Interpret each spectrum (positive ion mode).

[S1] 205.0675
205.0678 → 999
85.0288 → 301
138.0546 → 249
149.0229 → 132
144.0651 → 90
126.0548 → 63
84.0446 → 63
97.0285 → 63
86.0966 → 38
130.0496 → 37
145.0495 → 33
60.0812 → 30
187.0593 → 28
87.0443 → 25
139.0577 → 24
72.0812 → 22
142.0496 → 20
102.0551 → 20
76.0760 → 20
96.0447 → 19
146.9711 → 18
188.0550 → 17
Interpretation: By mass alone: 138.0546 C7H8NO2+, 130.0496 C5H8NO3+, 126.0548 C6H8NO2+. Formula: undetermined. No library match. Observed at 1.6 min.

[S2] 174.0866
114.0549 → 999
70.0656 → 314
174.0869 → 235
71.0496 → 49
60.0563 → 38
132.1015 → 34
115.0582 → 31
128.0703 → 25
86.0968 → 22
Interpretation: Tentatively 2-oxoarginine, N=C(N)NCCCC(=O)C(=O)O (C6H11N3O3, [M+H]+). (p = 0.70). Observed at 1.6 min.
Candidates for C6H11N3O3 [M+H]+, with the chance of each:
  0.70 2-oxoarginine, N=C(N)NCCCC(=O)C(=O)O
  0.30 other
Annotated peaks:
  174.0869 C6H12N3O3+ precursor
  114.0549 C5H8NO2+ loss of CH4N2O
  71.0496 C4H7O+ loss of C2H5N3O2
  70.0656 C4H8N+ loss of C2H4N2O3

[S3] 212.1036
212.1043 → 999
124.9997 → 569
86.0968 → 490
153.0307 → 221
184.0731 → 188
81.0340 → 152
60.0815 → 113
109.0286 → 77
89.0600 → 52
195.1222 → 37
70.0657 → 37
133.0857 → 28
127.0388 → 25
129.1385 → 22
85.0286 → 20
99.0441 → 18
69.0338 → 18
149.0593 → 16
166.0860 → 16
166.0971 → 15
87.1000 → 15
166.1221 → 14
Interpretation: Likely 2-[ethoxy(hydroxy)phosphoryl]oxyethyl-trimethylazanium, CCOP(=O)(O)OCC[N+](C)(C)C (C7H19NO4P, [M]+). (p = 0.76). Observed at 1.6 min.
Candidates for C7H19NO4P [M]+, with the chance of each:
  0.76 2-[ethoxy(hydroxy)phosphoryl]oxyethyl-trimethylazanium, CCOP(=O)(O)OCC[N+](C)(C)C
  0.24 other
Annotated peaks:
  212.1043 C7H19NO4P+ precursor
  184.0731 C5H15NO4P+ phosphocholine head group
  153.0307 C4H10O4P+ loss of C3H9N
  124.9997 C2H6O4P+ loss of C5H13N
  86.0968 C5H12N+ loss of C2H7O4P
  81.0340 C5H5O+ loss of C2H14NO3P
  70.0657 C4H8N+ loss of C3H11O4P
  60.0815 C3H10N+ protonated trimethylamine

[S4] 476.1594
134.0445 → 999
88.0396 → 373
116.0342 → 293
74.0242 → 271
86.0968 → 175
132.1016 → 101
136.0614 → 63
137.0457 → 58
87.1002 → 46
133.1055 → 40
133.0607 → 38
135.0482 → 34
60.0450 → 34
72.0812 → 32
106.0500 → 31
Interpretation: By mass alone: 137.0457 C5H5N4O+, 136.0614 C5H6N5+, 132.1016 C6H14NO2+, 116.0342 C4H6NO3+, 88.0396 C3H6NO2+, 86.0968 C5H12N+, 74.0242 C2H4NO2+. Often a marker: 86.0968 (leucine or isoleucine immonium); isomers are possible. Formula: undetermined. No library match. Observed at 1.6 min.

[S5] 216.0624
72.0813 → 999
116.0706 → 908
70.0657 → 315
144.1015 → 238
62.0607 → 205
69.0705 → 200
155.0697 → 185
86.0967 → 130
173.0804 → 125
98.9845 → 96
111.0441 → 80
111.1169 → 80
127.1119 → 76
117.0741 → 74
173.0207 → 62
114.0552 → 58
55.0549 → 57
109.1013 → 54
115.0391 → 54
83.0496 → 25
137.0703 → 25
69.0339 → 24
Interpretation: Likely glycerol-3-phosphoethanolamine, NCCOP(=O)(O)OCC(O)CO (C5H14NO6P, [M+H]+). (p = 0.83). Observed at 1.6 min.
Candidates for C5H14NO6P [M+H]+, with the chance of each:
  0.83 glycerol-3-phosphoethanolamine, NCCOP(=O)(O)OCC(O)CO
  0.17 other
Annotated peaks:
  173.0207 C3H10O6P+ loss of C2H5N
  116.0706 C5H10NO2+ loss of H5O4P
  115.0391 C5H7O3+ loss of H8NO3P
  114.0552 C5H8NO2+ loss of H7O4P
  98.9845 H4O4P+ loss of C5H11NO2
  86.0967 C5H12N+ loss of H3O6P
  72.0813 C4H10N+ loss of CH5O6P
  70.0657 C4H8N+ loss of CH7O6P
  69.0705 C5H9+ loss of H6NO6P
  62.0607 C2H8NO+ loss of C3H7O5P
  55.0549 C4H7+ loss of CH8NO6P

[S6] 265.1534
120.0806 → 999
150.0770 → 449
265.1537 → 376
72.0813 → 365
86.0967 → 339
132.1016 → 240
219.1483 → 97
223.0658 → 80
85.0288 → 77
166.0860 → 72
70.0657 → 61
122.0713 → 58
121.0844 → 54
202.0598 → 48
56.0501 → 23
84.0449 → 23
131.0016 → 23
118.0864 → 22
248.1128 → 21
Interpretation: Ion C14H21N2O3+, likely [M+H]+ of C14H20N2O3; structure open. A better scan would help confirm this. (p = 0.74). Observed at 1.6 min.
Candidates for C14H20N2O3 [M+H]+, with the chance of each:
  0.18 CC(C)C(NC(=O)CNCc1ccccc1)C(=O)O
  0.82 other
Annotated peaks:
  265.1537 C14H21N2O3+ precursor
  219.1483 C13H19N2O+ loss of CH2O2
  166.0860 C9H12NO2+ loss of C5H9NO
  132.1016 C6H14NO2+ loss of C8H7NO
  120.0806 C8H10N+ loss of C6H11NO3
  86.0967 C5H12N+ loss of C9H9NO3
  85.0288 C4H5O2+ loss of C10H16N2O
  72.0813 C4H10N+ loss of C10H11NO3
  70.0657 C4H8N+ loss of C10H13NO3

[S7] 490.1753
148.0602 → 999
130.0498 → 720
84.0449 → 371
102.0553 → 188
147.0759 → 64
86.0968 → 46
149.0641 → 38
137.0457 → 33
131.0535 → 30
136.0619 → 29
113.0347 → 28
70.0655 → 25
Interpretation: Likely magnesium adduct ion: MgC17H30N4O11+. (p = 0.56). Observed at 1.6 min.

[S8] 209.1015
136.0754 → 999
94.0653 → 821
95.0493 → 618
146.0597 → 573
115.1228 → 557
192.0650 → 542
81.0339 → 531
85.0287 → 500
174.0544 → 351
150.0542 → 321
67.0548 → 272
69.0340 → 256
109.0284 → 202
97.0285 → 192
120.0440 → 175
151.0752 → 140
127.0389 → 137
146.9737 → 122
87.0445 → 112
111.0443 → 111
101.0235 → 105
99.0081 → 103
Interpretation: Best ion formula, uncertain: C8H17O6+. Some main peaks are unassigned, so the spectrum may be mixed. Observed at 1.6 min.

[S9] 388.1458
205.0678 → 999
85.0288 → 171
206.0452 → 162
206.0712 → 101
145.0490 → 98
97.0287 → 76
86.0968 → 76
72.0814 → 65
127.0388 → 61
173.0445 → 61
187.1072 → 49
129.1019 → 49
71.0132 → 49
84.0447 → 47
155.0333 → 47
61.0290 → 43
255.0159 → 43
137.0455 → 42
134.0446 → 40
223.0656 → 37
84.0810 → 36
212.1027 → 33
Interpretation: Ion C13H26NO12+, likely [M+NH4]+ of C13H22O12; structure open. Some main peaks are unassigned, so the spectrum may be mixed. Observed at 1.6 min.

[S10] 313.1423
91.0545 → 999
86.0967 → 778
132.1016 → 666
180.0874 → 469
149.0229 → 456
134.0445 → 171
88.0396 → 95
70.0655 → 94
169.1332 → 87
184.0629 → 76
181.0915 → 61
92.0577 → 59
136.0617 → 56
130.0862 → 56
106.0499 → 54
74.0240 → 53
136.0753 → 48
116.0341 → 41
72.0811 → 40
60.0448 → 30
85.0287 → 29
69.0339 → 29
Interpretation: By mass alone: 169.1332 C9H17N2O+, 136.0617 C5H6N5+, 132.1016 C6H14NO2+, 130.0862 C6H12NO2+, 106.0499 C3H8NO3+, 91.0545 C7H7+, 88.0396 C3H6NO2+, 86.0967 C5H12N+, 74.0240 C2H4NO2+, 70.0655 C4H8N+. Often a marker: 91.0545 (benzyl or tropylium), 86.0967 (leucine or isoleucine immonium); isomers are possible. Formula: undetermined. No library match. Observed at 1.6 min.

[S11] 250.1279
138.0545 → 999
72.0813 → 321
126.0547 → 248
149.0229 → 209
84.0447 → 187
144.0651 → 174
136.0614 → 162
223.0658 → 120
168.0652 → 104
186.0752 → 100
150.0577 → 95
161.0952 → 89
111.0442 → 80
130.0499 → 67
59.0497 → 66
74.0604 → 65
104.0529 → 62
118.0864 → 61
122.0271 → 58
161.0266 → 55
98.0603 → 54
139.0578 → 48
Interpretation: Tentatively CCOC1OC(CO)C(O)C(O)C1NC(C)=O (C10H19NO6, [M+H]+). (p = 0.61). Observed at 1.6 min.
Candidates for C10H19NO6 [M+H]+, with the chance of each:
  0.61 CCOC1OC(CO)C(O)C(O)C1NC(C)=O
  0.39 other
Annotated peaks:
  186.0752 C8H12NO4+ loss of C2H8O2
  168.0652 C8H10NO3+ loss of C2H10O3
  144.0651 C6H10NO3+ loss of C4H10O3
  138.0545 C7H8NO2+ loss of C3H12O4
  130.0499 C5H8NO3+ loss of C5H12O3
  126.0547 C6H8NO2+ loss of C4H12O4
  118.0864 C5H12NO2+ loss of C5H8O4
  111.0442 C6H7O2+ loss of C4H13NO4
  98.0603 C5H8NO+ loss of C5H12O5
  84.0447 C4H6NO+ loss of C6H14O5
  74.0604 C3H8NO+ loss of C7H12O5
  72.0813 C4H10N+ loss of C6H10O6
  59.0497 C3H7O+ loss of C7H13NO5

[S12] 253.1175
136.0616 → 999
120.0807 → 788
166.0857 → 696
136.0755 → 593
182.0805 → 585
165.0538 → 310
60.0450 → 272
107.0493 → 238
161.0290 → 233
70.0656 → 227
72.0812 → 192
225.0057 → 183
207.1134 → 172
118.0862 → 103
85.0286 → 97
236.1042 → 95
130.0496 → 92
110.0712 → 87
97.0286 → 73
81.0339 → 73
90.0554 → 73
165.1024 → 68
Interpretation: Ion C12H17N2O4+, likely [M+H]+ of C12H16N2O4; structure open. Class: Carboxylic acids and derivatives. (p = 0.80). Observed at 1.7 min.
Candidates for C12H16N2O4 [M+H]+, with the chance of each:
  0.35 CC(N)C(=O)NC(Cc1ccc(O)cc1)C(=O)O
  0.06 Ser-phe, NC(CO)C(=O)NC(Cc1ccccc1)C(=O)O
  0.59 other
Annotated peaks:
  207.1134 C11H15N2O2+ loss of CH2O2
  182.0805 C9H12NO3+ loss of C3H5NO
  166.0857 C9H12NO2+ loss of C3H5NO2
  165.1024 C9H13N2O+ loss of C3H4O3
  165.0538 C9H9O3+ loss of C3H8N2O
  136.0755 C8H10NO+ loss of C4H7NO3
  130.0496 C5H8NO3+ loss of C7H9NO
  120.0807 C8H10N+ loss of C4H7NO4
  118.0862 C5H12NO2+ loss of C7H5NO2
  107.0493 C7H7O+ loss of C5H10N2O3
  97.0286 C5H5O2+ loss of C7H12N2O2
  90.0554 C3H8NO2+ loss of C9H9NO2
  85.0286 C4H5O2+ loss of C8H12N2O2
  81.0339 C5H5O+ loss of C7H12N2O3
  72.0812 C4H10N+ loss of C8H7NO4
  70.0656 C4H8N+ loss of C8H9NO4
  60.0450 C2H6NO+ loss of C10H11NO3

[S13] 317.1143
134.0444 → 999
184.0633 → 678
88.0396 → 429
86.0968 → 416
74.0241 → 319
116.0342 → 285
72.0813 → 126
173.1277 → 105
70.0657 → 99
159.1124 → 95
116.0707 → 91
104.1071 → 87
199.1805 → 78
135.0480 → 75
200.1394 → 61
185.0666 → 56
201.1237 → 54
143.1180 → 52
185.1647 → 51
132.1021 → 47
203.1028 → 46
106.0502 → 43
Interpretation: By mass alone: 159.1124 C7H15N2O2+, 116.0707 C5H10NO2+, 116.0342 C4H6NO3+, 104.1071 C5H14NO+, 88.0396 C3H6NO2+, 86.0968 C5H12N+, 74.0241 C2H4NO2+, 72.0813 C4H10N+, 70.0657 C4H8N+. Often a marker: 86.0968 (leucine or isoleucine immonium); isomers are possible. Formula: undetermined. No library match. Observed at 1.7 min.

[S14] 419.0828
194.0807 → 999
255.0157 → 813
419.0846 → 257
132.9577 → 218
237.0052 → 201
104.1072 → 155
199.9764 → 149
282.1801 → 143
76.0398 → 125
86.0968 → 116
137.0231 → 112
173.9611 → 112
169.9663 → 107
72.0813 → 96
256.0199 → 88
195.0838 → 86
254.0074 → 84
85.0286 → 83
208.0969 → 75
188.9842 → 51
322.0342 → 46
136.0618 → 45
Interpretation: By mass alone: 104.1072 C5H14NO+, 86.0968 C5H12N+, 85.0286 C4H5O2+, 76.0398 C2H6NO2+, 72.0813 C4H10N+. Often a marker: 104.1072 (choline); isomers are possible. Formula candidates: C18H19N4O4S2+ (score 0.23, explains 85%). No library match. Observed at 1.7 min.

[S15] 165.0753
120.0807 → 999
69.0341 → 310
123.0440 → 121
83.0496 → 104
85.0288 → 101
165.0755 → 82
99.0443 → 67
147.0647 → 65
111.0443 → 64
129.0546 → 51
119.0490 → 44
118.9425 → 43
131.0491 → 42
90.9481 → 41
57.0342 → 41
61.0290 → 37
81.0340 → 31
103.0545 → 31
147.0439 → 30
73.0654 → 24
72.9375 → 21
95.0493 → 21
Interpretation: By mass alone: 99.0443 C5H7O2+. Formula: undetermined. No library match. Observed at 1.7 min.

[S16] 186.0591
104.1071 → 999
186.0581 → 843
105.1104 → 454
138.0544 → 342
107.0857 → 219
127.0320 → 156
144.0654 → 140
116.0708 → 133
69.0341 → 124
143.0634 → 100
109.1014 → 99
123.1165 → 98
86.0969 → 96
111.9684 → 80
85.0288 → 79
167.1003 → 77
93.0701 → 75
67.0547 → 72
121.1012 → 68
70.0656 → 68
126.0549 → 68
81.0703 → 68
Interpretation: By mass alone: 126.0549 C6H8NO2+, 107.0857 C8H11+, 93.0701 C7H9+, 85.0288 C4H5O2+, 81.0703 C6H9+, 70.0656 C4H8N+, 69.0341 C4H5O+, 67.0547 C5H7+. Formula: undetermined. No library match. Observed at 1.7 min.

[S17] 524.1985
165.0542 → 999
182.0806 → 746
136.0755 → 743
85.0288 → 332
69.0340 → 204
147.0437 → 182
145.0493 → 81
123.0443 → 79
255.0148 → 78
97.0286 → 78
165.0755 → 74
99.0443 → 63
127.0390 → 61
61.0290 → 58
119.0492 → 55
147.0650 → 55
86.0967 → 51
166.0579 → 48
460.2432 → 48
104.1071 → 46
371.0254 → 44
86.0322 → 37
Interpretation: By mass alone: 136.0755 C8H10NO+, 127.0390 C6H7O3+, 123.0443 C7H7O2+, 99.0443 C5H7O2+, 97.0286 C5H5O2+, 86.0967 C5H12N+, 85.0288 C4H5O2+, 69.0340 C4H5O+, 61.0290 C2H5O2+. Often a marker: 136.0755 (tyrosine immonium); isomers are possible. Formula: undetermined. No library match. Observed at 1.7 min.

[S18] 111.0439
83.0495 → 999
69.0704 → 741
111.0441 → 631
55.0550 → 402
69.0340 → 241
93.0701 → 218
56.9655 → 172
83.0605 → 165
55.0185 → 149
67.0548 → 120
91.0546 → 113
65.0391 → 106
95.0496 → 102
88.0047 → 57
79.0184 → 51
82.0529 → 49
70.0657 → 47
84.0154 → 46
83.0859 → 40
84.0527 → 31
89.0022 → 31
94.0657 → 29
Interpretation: Ion C6H7O2+, likely [M+H]+ of C6H6O2; structure open. (p = 0.79). Observed at 1.7 min.
Candidates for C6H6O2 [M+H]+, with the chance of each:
  0.03 Hydroquinone, Oc1ccc(O)cc1
  0.03 Resorcinol, Oc1cccc(O)c1
  0.03 Catechol, Oc1ccccc1O
  0.03 methyl (E)-pent-2-en-4-ynoate, C#CC=CC(=O)OC
  0.88 other
Annotated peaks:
  111.0441 C6H7O2+ precursor
  83.0495 C5H7O+ loss of CO
  79.0184 C5H3O+ loss of CH4O
  69.0340 C4H5O+ loss of C2H2O
  67.0548 C5H7+ loss of CO2
  65.0391 C5H5+ loss of CH2O2
  55.0550 C4H7+ loss of C2O2
  55.0185 C3H3O+ loss of C3H4O

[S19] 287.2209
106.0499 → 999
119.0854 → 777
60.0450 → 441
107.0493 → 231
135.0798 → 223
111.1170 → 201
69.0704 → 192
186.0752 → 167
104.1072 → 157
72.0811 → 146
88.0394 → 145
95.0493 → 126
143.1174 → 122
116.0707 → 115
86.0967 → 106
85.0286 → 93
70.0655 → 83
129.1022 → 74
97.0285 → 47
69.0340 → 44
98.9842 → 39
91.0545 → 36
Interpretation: By mass alone: 111.1170 C8H15+, 86.0967 C5H12N+, 85.0286 C4H5O2+, 72.0811 C4H10N+, 70.0655 C4H8N+, 69.0704 C5H9+, 60.0450 C2H6NO+. Formula: undetermined. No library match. Observed at 1.7 min.

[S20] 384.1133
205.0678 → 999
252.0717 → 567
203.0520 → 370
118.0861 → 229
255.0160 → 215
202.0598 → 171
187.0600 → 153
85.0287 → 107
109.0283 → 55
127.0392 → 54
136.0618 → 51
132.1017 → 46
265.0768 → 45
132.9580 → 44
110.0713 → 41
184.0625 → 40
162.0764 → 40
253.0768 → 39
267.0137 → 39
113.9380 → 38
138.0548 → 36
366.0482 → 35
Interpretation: Best ion formula, uncertain: C14H18N5O8+. Observed at 1.7 min.

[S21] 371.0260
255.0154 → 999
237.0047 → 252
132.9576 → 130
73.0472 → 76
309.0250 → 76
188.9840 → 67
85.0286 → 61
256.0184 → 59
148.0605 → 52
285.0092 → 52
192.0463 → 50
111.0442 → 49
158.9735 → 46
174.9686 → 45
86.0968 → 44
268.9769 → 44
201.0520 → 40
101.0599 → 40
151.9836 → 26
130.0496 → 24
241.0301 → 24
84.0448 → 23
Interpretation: By mass alone: 148.0605 C5H10NO4+, 85.0286 C4H5O2+. Formula: undetermined. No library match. Observed at 1.7 min.

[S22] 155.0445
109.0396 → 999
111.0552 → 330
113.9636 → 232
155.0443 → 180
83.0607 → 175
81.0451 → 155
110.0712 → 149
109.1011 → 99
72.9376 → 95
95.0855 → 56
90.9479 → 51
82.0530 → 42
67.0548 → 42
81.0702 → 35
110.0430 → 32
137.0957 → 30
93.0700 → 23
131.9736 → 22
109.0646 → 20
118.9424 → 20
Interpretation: Best ion formula, uncertain: C6H7N2O3+. The call may need more than this one scan. (p = 0.84). Observed at 1.7 min.
Candidates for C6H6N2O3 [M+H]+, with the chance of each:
  0.40 3-(1H-imidazol-5-yl)-2-oxopropanoic acid, O=C(O)C(=O)Cc1cnc[nH]1
  0.60 other
Annotated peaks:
  155.0443 C6H7N2O3+ precursor
  111.0552 C5H7N2O+ loss of CO2
  109.0396 C5H5N2O+ loss of CH2O2
  83.0607 C4H7N2+ loss of C2O3
  81.0451 C4H5N2+ loss of C2H2O3
  67.0548 C5H7+ loss of CN2O3

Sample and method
Organisms in the study include: Bacteria, Fungi
Acquired on: Q Exactive Plus
Run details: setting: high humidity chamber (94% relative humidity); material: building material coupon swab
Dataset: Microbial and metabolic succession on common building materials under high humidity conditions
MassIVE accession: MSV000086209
